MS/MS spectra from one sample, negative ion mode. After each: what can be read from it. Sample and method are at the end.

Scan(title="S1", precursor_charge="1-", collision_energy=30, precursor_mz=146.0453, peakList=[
    (61.9880, 999),
    (102.0558, 618, "C4H8NO2- loss of CO2"),
    (87.9247, 584),
    (102.9485, 560),
    (146.0455, 541, "C5H8NO4- (precursor)"),
    (68.9960, 483),
    (101.9521, 479),
    (74.0244, 458, "C2H4NO2- loss of C3H4O2"),
    (58.0295, 423, "C2H4NO- loss of C3H4O3"),
    (51.0554, 354)
])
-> Ion formula C5H8NO4-; adduct and structure open. This scan alone may not settle the call. It comes off at 246 s.

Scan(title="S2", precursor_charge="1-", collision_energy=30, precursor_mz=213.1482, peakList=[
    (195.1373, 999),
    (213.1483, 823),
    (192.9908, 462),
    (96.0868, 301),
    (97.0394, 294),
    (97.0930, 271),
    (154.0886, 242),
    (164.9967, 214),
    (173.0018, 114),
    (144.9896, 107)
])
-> Losses from the precursor: H2O to 195.1373. It comes off at 234 s.

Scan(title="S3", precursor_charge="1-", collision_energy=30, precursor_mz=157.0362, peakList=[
    (89.0244, 999),
    (97.0043, 517, "C3HN2O2- loss of CH4N2O"),
    (114.0301, 371, "C3H4N3O2- loss of HNCO"),
    (71.0251, 58, "C2H3N2O- loss of C2H2N2O2"),
    (116.9956, 32)
])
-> Tentatively Allantoin, NC(=O)NC1N=C(O)N=C1O or a related isomer (C4H6N4O3, [M-H]-). It comes off at 216 s.
Possible structures for C4H6N4O3 [M-H]- (probability): Allantoin, NC(=O)NC1N=C(O)N=C1O 0.49; other 0.51

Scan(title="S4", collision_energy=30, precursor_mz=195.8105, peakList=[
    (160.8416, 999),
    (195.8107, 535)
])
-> Likely inorganic or metal-containing ion. It comes off at 262 s.

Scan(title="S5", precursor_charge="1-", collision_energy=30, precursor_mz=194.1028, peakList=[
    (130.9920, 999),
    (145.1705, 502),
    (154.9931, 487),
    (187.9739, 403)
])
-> Best ion formula, uncertain: C7H16NO5-. Much of the strong signal is not assigned to this ion. It comes off at 237 s.

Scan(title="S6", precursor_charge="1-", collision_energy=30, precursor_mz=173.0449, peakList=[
    (61.9882, 999),
    (87.0088, 675, "C3H3O3- loss of C4H6O2"),
    (173.0442, 629, "C7H9O5- (precursor)"),
    (111.0443, 583, "C6H7O2- loss of CH2O3"),
    (155.0348, 383, "C7H7O4- loss of H2O"),
    (154.9469, 342),
    (129.0551, 332, "C6H9O3- loss of CO2"),
    (85.0296, 267, "C4H5O2- loss of C3H4O3"),
    (152.9962, 265),
    (128.8775, 260)
])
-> Ion formula C7H9O5-; adduct and structure open. It comes off at 223 s.

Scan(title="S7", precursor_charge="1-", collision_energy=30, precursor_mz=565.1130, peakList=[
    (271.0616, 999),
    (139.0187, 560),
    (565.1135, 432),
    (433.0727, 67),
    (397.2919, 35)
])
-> Candidate ion formulas, none certain: C32H21O10-, score 0.50; C24H25N2O12S-, score 0.16. It comes off at 249 s.

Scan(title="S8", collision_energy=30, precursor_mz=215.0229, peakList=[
    (96.9597, 999, "HO4S-"),
    (215.0228, 879, "C5H11O7S- (precursor)"),
    (194.9872, 144),
    (166.9921, 132),
    (195.0062, 62),
    (128.9948, 50),
    (81.8853, 30)
])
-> Ion C5H11O7S-, likely [M-H]- of C5H12O7S; structure open. Likely class: Organic sulfuric acids and derivatives. It comes off at 240 s.
Possible structures for C5H12O7S [M-H]- (probability): [3-hydroxy-2,2-bis(hydroxymethyl)propyl] hydrogen sulfate, O=S(=O)(O)OCC(CO)(CO)CO (in silico) 0.07; CC(O)C(O)C(O)COS(=O)(=O)O (in silico) 0.03; other 0.90

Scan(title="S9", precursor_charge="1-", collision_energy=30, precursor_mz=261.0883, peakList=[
    (261.0882, 999, "C13H13N2O4- (precursor)"),
    (218.0818, 943, "C12H12NO3- loss of HNCO"),
    (164.0934, 573),
    (156.0815, 285, "C11H10N-"),
    (138.0487, 225),
    (111.0262, 225),
    (151.0253, 182),
    (157.0654, 182, "C11H9O-"),
    (240.9902, 174),
    (122.0604, 158, "C7H8NO-")
])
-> Best ion formula, uncertain: C13H13N2O4-. It comes off at 201 s.
Possible structures for C13H14N2O4 [M-H]- (probability): O=C1NC(=O)C(CCO)(Cc2ccccc2)C(=O)N1 (in silico) 0.14; other 0.86

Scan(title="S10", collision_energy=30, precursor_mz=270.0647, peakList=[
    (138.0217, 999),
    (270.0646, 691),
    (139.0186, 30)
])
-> Losses from the precursor: C5H8O4 to 138.0217. Candidate ion formulas, none certain: C11H13ClN3O3-, score 0.29. It comes off at 252 s.

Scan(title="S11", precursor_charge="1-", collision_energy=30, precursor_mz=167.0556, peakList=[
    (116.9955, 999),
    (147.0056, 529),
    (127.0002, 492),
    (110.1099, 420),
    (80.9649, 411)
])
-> Best ion formula, uncertain: C5H11O6-. Much of the strong signal is not assigned to this ion. It comes off at 240 s.

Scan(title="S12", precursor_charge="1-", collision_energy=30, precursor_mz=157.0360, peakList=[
    (89.0245, 999),
    (97.0044, 372, "C3HN2O2- loss of CH4N2O"),
    (114.0303, 278, "C3H4N3O2- loss of HNCO"),
    (71.0250, 53, "C2H3N2O- loss of C2H2N2O2")
])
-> Tentatively Allantoin, NC(=O)NC1N=C(O)N=C1O or a related isomer (C4H6N4O3, [M-H]-). It comes off at 220 s.
Possible structures for C4H6N4O3 [M-H]- (probability): Allantoin, NC(=O)NC1N=C(O)N=C1O 0.49; other 0.51

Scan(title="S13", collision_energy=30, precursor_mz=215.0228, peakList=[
    (96.9601, 999, "HO4S-"),
    (215.0221, 991, "C5H11O7S- (precursor)"),
    (194.9873, 258),
    (166.9920, 176),
    (128.9955, 98),
    (195.0055, 70),
    (178.9197, 69),
    (116.9955, 65),
    (130.9941, 51)
])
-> Ion C5H11O7S-, likely [M-H]- of C5H12O7S; structure open. Likely class: Organic sulfuric acids and derivatives. It comes off at 232 s.
Possible structures for C5H12O7S [M-H]- (probability): [3-hydroxy-2,2-bis(hydroxymethyl)propyl] hydrogen sulfate, O=S(=O)(O)OCC(CO)(CO)CO (in silico) 0.07; CC(O)C(O)C(O)COS(=O)(=O)O (in silico) 0.03; other 0.90

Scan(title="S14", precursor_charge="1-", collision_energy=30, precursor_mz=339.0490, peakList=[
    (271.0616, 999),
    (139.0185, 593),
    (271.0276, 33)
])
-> Candidate ion formulas, none certain: C18H11O7-, score 0.38. It comes off at 247 s.

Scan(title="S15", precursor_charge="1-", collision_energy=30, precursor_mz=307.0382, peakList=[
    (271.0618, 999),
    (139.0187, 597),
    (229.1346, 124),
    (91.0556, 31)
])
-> Losses from the precursor: HCl to 271.0618. Candidate ion formulas, none certain: C15H12ClO5-, score 0.17. It comes off at 257 s.

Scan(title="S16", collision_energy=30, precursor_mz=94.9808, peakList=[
    (94.9808, 999, "CH3O3S- (precursor)"),
    (79.9574, 672),
    (76.9702, 109, "CHO2S- loss of H2O")
])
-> [M-H]- of CH4O3S; best candidate, uncertain: Methanesulfonic acid, CS(=O)(=O)O. This scan alone may not settle the call. The spectrum may be mixed. It comes off at 232 s.
Possible structures for CH4O3S [M-H]- (probability): Methanesulfonic acid, CS(=O)(=O)O 0.51; methanesulfinoperoxoic acid, CS(=O)OO 0.06; 3-hydroxy-3-methyldioxathiirane, CS1(O)OO1 0.03; other 0.40

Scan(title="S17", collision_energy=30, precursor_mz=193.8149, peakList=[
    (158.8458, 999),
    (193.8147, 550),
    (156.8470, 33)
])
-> Likely inorganic or metal-containing ion. This scan alone may not settle the call. It comes off at 263 s.

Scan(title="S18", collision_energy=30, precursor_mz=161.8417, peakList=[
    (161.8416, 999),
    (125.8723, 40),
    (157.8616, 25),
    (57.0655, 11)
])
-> Likely inorganic or metal-containing ion. This scan alone may not settle the call. It comes off at 262 s.

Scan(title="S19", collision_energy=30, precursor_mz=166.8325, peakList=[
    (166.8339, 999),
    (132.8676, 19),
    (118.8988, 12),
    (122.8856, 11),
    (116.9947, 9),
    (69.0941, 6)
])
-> Likely inorganic or metal-containing ion. It comes off at 260 s.

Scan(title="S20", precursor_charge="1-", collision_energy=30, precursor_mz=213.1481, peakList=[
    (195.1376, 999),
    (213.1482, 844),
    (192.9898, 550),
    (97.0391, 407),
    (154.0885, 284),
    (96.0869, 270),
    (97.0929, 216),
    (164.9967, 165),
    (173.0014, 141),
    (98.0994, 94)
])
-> Losses from the precursor: H2O to 195.1376. It comes off at 246 s.

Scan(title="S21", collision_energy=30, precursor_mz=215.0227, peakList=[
    (96.9602, 999, "HO4S-"),
    (215.0226, 932, "C5H11O7S- (precursor)"),
    (194.9866, 310),
    (166.9921, 194),
    (174.9998, 78),
    (128.9952, 71),
    (178.9196, 71),
    (195.0056, 67),
    (140.0482, 55),
    (211.9875, 51)
])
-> Ion C5H11O7S-, likely [M-H]- of C5H12O7S; structure open. Likely class: Organic sulfuric acids and derivatives. It comes off at 244 s.
Possible structures for C5H12O7S [M-H]- (probability): [3-hydroxy-2,2-bis(hydroxymethyl)propyl] hydrogen sulfate, O=S(=O)(O)OCC(CO)(CO)CO (in silico) 0.07; CC(O)C(O)C(O)COS(=O)(=O)O (in silico) 0.03; other 0.90

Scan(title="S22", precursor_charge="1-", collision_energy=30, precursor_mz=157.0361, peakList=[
    (89.0245, 999),
    (97.0042, 357, "C3HN2O2- loss of CH4N2O"),
    (114.0300, 259, "C3H4N3O2- loss of HNCO"),
    (137.0020, 60)
])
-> Tentatively Allantoin, NC(=O)NC1N=C(O)N=C1O or a related isomer (C4H6N4O3, [M-H]-). It comes off at 208 s.
Possible structures for C4H6N4O3 [M-H]- (probability): Allantoin, NC(=O)NC1N=C(O)N=C1O 0.49; other 0.51

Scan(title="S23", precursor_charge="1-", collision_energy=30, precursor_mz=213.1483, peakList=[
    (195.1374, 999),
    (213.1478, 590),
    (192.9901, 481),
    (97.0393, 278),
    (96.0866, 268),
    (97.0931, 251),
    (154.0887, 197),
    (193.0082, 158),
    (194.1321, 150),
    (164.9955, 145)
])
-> Losses from the precursor: H2O to 195.1374. It comes off at 230 s.

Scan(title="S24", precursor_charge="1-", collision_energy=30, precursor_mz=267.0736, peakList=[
    (135.0307, 999, "C5H3N4O-"),
    (267.0738, 762, "C10H11N4O5- (precursor)"),
    (226.9928, 32)
])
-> Best ion formula, uncertain: C10H11N4O5-. It comes off at 253 s.
Possible structures for C10H12N4O5 [M-H]- (probability): Inosine, O=c1nc[nH]c2c1ncn2C1OC(CO)C(O)C1O 0.46; other 0.54

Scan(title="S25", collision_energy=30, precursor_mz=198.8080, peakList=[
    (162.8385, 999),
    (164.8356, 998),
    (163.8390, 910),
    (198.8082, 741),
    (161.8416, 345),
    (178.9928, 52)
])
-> Likely inorganic or metal-containing ion. It comes off at 259 s.

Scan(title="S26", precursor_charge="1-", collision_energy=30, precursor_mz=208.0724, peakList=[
    (166.0616, 999, "C7H8N3O2- loss of C2H2O"),
    (82.0296, 171, "C4H4NO-"),
    (125.0347, 87, "C5H5N2O2- loss of C4H5NO"),
    (208.0712, 70, "C9H10N3O3- (precursor)"),
    (92.9958, 47),
    (188.9974, 47)
])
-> Ion C9H10N3O3-, likely [M-H]- of C9H11N3O3; structure open. It comes off at 242 s.

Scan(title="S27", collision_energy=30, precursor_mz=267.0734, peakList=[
    (135.0307, 999, "C5H3N4O-"),
    (267.0736, 668, "C10H11N4O5- (precursor)"),
    (178.9918, 46)
])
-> Ion C10H11N4O5-, likely [M-H]- of C10H12N4O5; structure open. It comes off at 249 s.
Possible structures for C10H12N4O5 [M-H]- (probability): Inosine, O=c1nc[nH]c2c1ncn2C1OC(CO)C(O)C1O 0.32; Allopurinol riboside, OCC1OC(n2ncc3c(O)ncnc32)C(O)C1O 0.08; other 0.60

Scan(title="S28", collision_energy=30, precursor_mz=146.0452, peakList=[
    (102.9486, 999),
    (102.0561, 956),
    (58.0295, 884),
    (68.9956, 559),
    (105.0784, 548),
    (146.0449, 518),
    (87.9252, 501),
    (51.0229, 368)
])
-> Ion formula C5H8NO4-; adduct and structure open. It comes off at 237 s.

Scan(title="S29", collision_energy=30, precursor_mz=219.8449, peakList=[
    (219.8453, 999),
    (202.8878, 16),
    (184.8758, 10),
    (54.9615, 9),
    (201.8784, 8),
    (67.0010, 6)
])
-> Likely inorganic or metal-containing ion. It comes off at 260 s.

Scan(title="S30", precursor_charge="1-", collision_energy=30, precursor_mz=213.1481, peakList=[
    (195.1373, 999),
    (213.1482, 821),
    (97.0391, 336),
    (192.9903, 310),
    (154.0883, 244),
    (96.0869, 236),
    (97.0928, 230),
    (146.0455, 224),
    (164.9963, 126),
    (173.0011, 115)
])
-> Losses from the precursor: H2O to 195.1373. It comes off at 242 s.

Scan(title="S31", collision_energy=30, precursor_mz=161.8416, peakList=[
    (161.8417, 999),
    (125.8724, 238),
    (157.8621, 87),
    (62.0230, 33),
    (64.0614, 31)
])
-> Likely inorganic or metal-containing ion. It comes off at 257 s.

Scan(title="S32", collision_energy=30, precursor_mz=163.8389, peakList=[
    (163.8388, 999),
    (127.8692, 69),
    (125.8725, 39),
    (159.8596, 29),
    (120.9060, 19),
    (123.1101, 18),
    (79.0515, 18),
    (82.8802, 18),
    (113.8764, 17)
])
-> Likely inorganic or metal-containing ion. It comes off at 259 s.

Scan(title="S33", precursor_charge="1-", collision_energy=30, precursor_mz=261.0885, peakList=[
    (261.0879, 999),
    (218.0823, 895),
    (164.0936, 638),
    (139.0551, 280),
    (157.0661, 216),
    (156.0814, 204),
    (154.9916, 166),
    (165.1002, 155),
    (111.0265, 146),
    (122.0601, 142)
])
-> Best ion formula, uncertain: C13H13N2O4-. It comes off at 210 s.

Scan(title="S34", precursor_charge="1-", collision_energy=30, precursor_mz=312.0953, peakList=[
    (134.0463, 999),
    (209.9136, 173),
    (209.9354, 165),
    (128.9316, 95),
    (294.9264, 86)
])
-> Best ion formula, uncertain: C11H14N5O6-. It comes off at 207 s.

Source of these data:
MS platform: Thermo Q Exactive HF hybrid Orbitrap
Study design: HEK293T cells transfected with GFP or SCCPDH-Myc were treated with DMSO or the CF corrector VX-445 to probe the off-target SCCPDH. Untargeted metabolomics tests whether SCCPDH overexpression alters amino acid metabolism and whether VX-445 gives opposite changes.
Sample metadata: run type: pooled QC; chromatography: HILIC; XBridge BEH Amide (100 x 2.1mm,2.5um); material: HEK cells
Title: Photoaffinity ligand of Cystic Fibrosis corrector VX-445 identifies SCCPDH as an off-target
